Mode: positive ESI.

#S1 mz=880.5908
75.902; 11 | 123.122; 11 | 135.005; 10 | 268.056; 13 [C8H15NO7P+] | 286.071; 12 [C15H12NO5+] | 290.028; 10 | 313.266; 11 | 324.226; 12 [C15H35NO4P+] | 436.308; 11 | 437.303; 11 | 440.195; 10 [C25H31NO4P+] | 465.358; 16 | 466.366; 13 | 519.313; 10 [C26H47O10+] | 549.495; 11 [C32H70O4P+] | 551.509; 22 | 574.559; 11 | 577.520; 100 [C37H69O4+] | 578.520; 72 | 680.398; 11 | 714.523; 10 | 763.514; 25
Identity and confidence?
Tentatively the lipid PI 36:2 (C45H83O13P, [M+NH4]+). Confidence 0.58. Retention time: 8.6 min.

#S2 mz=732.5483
81.075; 11 | 123.115; 10 [C9H15+] | 132.064; 10 [C5H10NO3+] | 179.140; 9 | 184.073; 100 [C5H15NO4P+] | 282.278; 8 [C18H36NO+] | 321.172; 8 | 335.300; 8 | 337.112; 9 | 349.175; 8 [C16H30O6P+] | 422.233; 9 | 552.791; 9 | 573.493; 9 | 589.520; 19 [C38H69O4+ (C2H10NO4P lost)] | 590.522; 10 [C34H73NO4P+ (C6H6O4 lost)] | 591.522; 15 | 593.548; 14 [C38H73O4+ (C2H6NO4P lost)] | 593.582; 9 [C39H77O3+ (CH2NO5P lost)] | 650.921; 9 | 722.489; 8 | 728.980; 15 | 732.545; 13 [C40H79NO8P+ precursor]
Annotation?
Best ion formula, uncertain: C40H79NO8P+. A better scan would help confirm this. Confidence 0.79. Retention time: 9.4 min.

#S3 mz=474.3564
88.029; 6 | 103.055; 5 [C8H7+] | 153.054; 16 [C8H9O3+] | 157.084; 5 | 164.107; 7 [C10H14NO+] | 171.062; 14 | 181.053; 6 | 187.111; 6 [C13H15O+] | 197.086; 6 | 250.105; 14 [C13H16NO4+] | 251.105; 5 [C17H15O2+] | 252.057; 5 | 252.124; 5 [C13H18NO4+] | 271.241; 6 [C20H31+] | 301.142; 6 | 362.228; 40 [C21H32NO4+ (C8H16 lost)] | 365.197; 8 | 430.369; 6 [C28H48NO2+ (CO2 lost)] | 471.330; 6 | 472.335; 7 | 472.377; 7 | 474.357; 100 [C29H48NO4+ precursor]
Which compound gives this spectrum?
Best ion formula, uncertain: C29H48NO4+. Confidence 0.58. Retention time: 9.8 min.

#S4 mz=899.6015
87.051; 7 | 157.121; 7 [C9H17O2+] | 171.133; 7 | 188.012; 5 | 200.124; 7 | 203.127; 7 [C10H19O4+] | 213.089; 6 [C14H13O2+] | 219.174; 43 [C15H23O+] | 220.177; 5 | 233.184; 5 | 258.156; 7 | 262.193; 6 | 287.174; 5 | 290.041; 5 | 339.104; 6 [C16H19O8+] | 429.277; 6 [C30H37O2+] | 582.616; 6 | 660.931; 7 | 681.568; 5 | 682.441; 5 | 764.516; 5 | 899.600; 100 [C56H83O9+ precursor]
What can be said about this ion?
Best ion formula, uncertain: C56H83O9+. Another ion of the same compound would help confirm this. Confidence 0.66. Retention time: 10.1 min.

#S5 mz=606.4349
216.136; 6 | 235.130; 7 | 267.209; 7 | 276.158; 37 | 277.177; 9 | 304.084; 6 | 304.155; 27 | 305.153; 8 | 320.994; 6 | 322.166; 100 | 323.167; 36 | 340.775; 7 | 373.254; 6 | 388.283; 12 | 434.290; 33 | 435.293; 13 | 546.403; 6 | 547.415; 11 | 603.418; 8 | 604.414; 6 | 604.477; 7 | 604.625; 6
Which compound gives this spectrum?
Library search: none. Tentative formulas, best first: C33H61NNaO7+ (83% of fragment height). Retention time: 10.1 min.

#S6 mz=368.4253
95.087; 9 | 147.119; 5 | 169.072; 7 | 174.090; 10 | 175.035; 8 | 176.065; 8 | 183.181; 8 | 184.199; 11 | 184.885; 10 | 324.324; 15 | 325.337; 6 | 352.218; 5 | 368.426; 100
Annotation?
Best ion formula, uncertain: C25H54N+. A better scan would help confirm this. Retention time: 10.2 min.

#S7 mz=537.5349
90.976; 5 | 165.018; 5 | 172.071; 5 | 176.057; 5 | 184.889; 6 | 200.952; 7 | 200.991; 6 | 228.167; 5 | 249.190; 5 | 256.317; 5 | 258.000; 5 | 281.297; 14 | 282.279; 100 [C18H36NO+] | 283.284; 27 | 299.308; 18 | 300.306; 11 | 337.969; 6 | 359.866; 5 | 409.216; 5 | 493.432; 5 | 524.823; 5 | 537.539; 7 [C34H69N2O2+ precursor]
Identity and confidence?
Ion C34H69N2O2+, likely [M+H]+ of C34H68N2O2; structure open. Class: Fatty Acyls. Confidence 0.81. Retention time: 10.5 min.
Candidates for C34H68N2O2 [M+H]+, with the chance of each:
N-[2-(hexadecanoylamino)ethyl]hexadecanamide, CCCCCCCCCCCCCCCC(=O)NCCNC(=O)CCCCCCCCCCCCCCC, p=23%
2-hexyl-N-[2-(2-hexyldecanoylamino)ethyl]decanamide, CCCCCCCCC(CCCCCC)C(=O)NCCNC(=O)C(CCCCCC)CCCCCCCC, p=3%
other, p=74%

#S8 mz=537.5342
72.938; 6 | 132.989; 6 | 137.961; 6 | 138.913; 6 | 144.070; 9 | 168.896; 6 | 220.181; 6 | 253.261; 6 | 254.242; 12 | 272.014; 6 | 280.975; 6 | 281.294; 28 [C18H37N2+] | 282.280; 100 [C18H36NO+] | 283.284; 25 | 285.814; 6 | 299.305; 33 [C18H39N2O+] | 300.309; 9 | 311.292; 7 [C20H39O2+] | 341.995; 8 | 368.992; 7 | 378.303; 7 | 520.545; 6
Which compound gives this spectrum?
Best ion formula, uncertain: C34H69N2O2+. Confidence 0.63. Retention time: 10.7 min.
Candidates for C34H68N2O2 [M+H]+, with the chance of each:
N-[2-(hexadecanoylamino)ethyl]hexadecanamide, CCCCCCCCCCCCCCCC(=O)NCCNC(=O)CCCCCCCCCCCCCCC, p=29%
other, p=71%

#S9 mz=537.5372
86.098; 8 | 90.974; 6 | 131.825; 6 | 145.087; 8 | 165.094; 8 | 176.068; 10 | 233.182; 6 | 281.296; 16 [C18H37N2+] | 282.280; 100 [C18H36NO+] | 283.280; 48 | 285.174; 6 | 299.307; 27 [C18H39N2O+] | 300.311; 7 | 315.128; 6 | 336.923; 7 | 354.947; 7 | 371.180; 8 | 426.794; 6 | 470.406; 7 | 499.288; 7 | 535.397; 14 | 537.541; 7
What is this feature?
Best ion formula, uncertain: C34H69N2O2+. Confidence 0.58. Retention time: 10.7 min.
Candidates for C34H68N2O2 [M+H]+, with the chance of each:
N-[2-(hexadecanoylamino)ethyl]hexadecanamide, CCCCCCCCCCCCCCCC(=O)NCCNC(=O)CCCCCCCCCCCCCCC, p=26%
other, p=74%

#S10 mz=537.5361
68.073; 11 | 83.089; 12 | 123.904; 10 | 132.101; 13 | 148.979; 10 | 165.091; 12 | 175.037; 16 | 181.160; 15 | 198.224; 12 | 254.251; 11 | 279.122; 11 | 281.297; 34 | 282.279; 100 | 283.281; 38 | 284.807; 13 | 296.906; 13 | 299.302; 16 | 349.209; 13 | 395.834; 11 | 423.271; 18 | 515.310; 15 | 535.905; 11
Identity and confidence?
Best ion formula, uncertain: C34H69N2O2+. Much of the strong signal is not assigned to this ion. Retention time: 10.7 min.

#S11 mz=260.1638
91.055; 9 | 101.086; 7 | 130.065; 7 [C9H8N+ (C7H14O2 lost)] | 134.053; 8 | 146.059; 28 [C9H8NO+ (C7H14O lost)] | 147.069; 33 | 158.061; 9 [C10H8NO+ (C6H14O lost)] | 172.086; 9 | 175.063; 100 | 176.069; 17 | 176.103; 11 | 176.162; 4 | 185.104; 10 | 186.055; 13 | 188.069; 15 [C11H10NO2+ (C5H12 lost)] | 189.084; 8 | 190.087; 8 | 203.090; 9 | 207.050; 5 | 258.153; 8 | 260.165; 50 [C16H22NO2+ precursor]
What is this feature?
[M+H]+ of C16H21NO2; a weak lead is 2-heptyl-3-hydroxy-4(1H)-Quinolone, CCCCCCCc1nc2ccccc2c(O)c1O or something close to it. A better scan would help confirm this. Confidence 0.62. Retention time: 10.8 min.
Candidates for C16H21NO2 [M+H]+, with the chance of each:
2-heptyl-3-hydroxy-4(1H)-Quinolone, CCCCCCCc1nc2ccccc2c(O)c1O, p=38%
other, p=62%

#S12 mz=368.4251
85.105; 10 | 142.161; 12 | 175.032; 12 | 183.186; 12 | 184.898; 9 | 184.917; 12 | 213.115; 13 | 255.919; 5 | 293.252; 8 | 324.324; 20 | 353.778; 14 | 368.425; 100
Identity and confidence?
Best ion formula, uncertain: C25H54N+. Retention time: 10.8 min.

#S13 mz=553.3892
45.044; 1 | 176.069; 1 | 202.821; 1 | 209.980; 1 | 263.196; 8 [C15H28NaO2+] | 264.200; 2 | 296.334; 2 | 312.172; 5 | 313.180; 100 | 314.182; 18 | 315.180; 6 | 550.625; 6 | 551.585; 1 | 551.633; 2 | 551.697; 1 | 553.390; 35 [C30H58NaO5S+ precursor]
What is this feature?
Ion C30H58NaO5S+, likely [M+Na]+ of C30H58O5S; structure open. Confidence 0.70. Retention time: 10.9 min.
Candidates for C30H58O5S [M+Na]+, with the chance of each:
Didodecyl 3,3'-sulphinylbispropionate, CCCCCCCCCCCCOC(=O)CC[S+]([O-])CCC(=O)OCCCCCCCCCCCC, p=37%
other, p=63%

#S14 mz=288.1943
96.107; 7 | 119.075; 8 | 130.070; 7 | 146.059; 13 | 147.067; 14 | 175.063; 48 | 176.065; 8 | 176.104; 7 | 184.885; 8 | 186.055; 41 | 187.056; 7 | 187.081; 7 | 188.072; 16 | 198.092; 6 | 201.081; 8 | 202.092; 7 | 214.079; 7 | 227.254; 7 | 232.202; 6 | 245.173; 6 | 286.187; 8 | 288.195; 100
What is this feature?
Best ion formula, uncertain: C18H26NO2+. Retention time: 10.9 min.

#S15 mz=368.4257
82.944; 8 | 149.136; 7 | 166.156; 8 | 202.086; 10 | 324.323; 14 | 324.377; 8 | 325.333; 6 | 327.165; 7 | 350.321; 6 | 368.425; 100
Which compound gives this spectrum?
Best ion formula, uncertain: C25H54N+. Retention time: 11.8 min.

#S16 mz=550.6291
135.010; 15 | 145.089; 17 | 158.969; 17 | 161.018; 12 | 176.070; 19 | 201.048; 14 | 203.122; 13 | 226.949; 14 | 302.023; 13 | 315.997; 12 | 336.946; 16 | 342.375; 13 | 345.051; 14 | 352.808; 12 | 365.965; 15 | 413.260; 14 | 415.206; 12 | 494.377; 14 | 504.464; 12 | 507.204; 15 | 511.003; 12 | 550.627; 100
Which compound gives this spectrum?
Best ion formula, uncertain: C38H80N+. Much of the strong signal is not assigned to this ion. Retention time: 12.1 min.

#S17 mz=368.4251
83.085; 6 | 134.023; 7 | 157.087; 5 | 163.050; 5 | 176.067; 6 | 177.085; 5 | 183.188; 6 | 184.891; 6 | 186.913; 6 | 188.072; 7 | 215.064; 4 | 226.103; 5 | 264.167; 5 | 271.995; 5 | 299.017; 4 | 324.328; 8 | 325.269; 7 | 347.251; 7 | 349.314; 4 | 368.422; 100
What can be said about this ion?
Best ion formula, uncertain: C25H54N+. A better scan would help confirm this. Retention time: 12.3 min.

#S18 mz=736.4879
111.097; 27 | 120.966; 40 | 157.102; 26 [C12H13+] | 164.010; 94 | 176.069; 34 [C10H10NO2+] | 177.088; 24 [C9H14NaO2+] | 190.960; 26 | 192.016; 25 | 213.104; 23 | 226.952; 100 | 242.282; 22 [C16H36N+] | 352.901; 24 | 384.800; 26 | 457.314; 22 | 480.846; 24 | 577.532; 29 | 599.496; 49 [C37H68NaO4+ (C2H4NO4P lost)] | 617.508; 27 [C37H70NaO5+ (C2H2NO3P lost)] | 642.361; 24 | 697.479; 29 | 734.467; 26 | 736.487; 99 [C39H72NNaO8P+ precursor]
Annotation?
Best ion formula, uncertain: C39H72NNaO8P+. Confidence 0.58. Retention time: 12.4 min.

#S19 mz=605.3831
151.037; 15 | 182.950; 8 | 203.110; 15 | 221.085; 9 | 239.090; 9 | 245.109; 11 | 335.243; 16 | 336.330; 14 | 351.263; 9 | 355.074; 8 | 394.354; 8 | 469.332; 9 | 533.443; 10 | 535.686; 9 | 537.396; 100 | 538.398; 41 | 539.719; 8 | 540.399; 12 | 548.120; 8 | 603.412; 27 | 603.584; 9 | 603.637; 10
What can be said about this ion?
Best ion formula, uncertain: C38H53O6+. Retention time: 12.8 min.

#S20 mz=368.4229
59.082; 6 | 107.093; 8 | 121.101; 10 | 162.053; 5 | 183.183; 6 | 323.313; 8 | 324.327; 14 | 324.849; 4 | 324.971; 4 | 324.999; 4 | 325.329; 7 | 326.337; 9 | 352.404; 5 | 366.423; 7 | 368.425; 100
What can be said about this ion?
Best ion formula, uncertain: C25H54N+. A better scan would help confirm this. Retention time: 12.8 min.

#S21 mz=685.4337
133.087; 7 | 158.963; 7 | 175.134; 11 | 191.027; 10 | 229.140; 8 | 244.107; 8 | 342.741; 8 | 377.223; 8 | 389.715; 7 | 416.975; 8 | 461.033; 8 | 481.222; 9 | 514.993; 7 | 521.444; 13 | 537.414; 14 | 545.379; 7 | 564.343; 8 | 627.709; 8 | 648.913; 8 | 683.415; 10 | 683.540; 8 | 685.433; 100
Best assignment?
The ion is C42H63NaO4P+. Another ion of the same compound would help confirm this. Retention time: 12.9 min.

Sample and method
Source given for the study: Homo sapiens
Instrument: maXis
Preparation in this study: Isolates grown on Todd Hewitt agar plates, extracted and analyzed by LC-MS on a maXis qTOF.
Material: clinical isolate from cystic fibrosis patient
Medium: Todd Hewitt agar
Title: CF Strains Todd Hewitt Agar
Keywords: Cystic fibrosis, bacterial isolates
Repository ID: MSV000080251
